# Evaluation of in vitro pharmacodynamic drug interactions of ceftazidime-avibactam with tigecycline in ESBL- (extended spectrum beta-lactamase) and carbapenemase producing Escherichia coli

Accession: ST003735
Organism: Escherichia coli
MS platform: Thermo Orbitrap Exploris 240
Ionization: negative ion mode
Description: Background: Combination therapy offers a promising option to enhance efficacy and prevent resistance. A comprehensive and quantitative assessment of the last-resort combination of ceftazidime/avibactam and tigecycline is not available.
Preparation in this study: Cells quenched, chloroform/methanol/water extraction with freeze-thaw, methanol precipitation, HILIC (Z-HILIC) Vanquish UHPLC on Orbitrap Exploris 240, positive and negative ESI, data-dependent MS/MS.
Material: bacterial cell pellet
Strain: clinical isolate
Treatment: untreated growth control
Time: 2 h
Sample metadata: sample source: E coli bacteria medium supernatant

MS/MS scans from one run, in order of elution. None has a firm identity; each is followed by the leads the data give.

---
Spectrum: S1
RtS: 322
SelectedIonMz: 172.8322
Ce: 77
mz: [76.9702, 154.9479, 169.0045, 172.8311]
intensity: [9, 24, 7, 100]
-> Likely inorganic or metal-containing ion. This scan alone may not settle the call. Estimated probability 0.78.

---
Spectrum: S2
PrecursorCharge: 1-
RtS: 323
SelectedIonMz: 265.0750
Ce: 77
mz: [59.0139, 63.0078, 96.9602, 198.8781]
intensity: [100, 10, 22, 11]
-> Tentative composition C10H17O6S-. Estimated probability 0.54.
Annotated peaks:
  96.9602 HO4S- (loss of C10H16O2)
  63.0078 CH3O3-
  59.0139 C2H3O2-

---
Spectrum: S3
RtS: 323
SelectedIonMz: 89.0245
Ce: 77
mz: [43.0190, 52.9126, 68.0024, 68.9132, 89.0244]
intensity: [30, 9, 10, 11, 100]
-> Ion formula C3H5O3-; adduct and structure open.
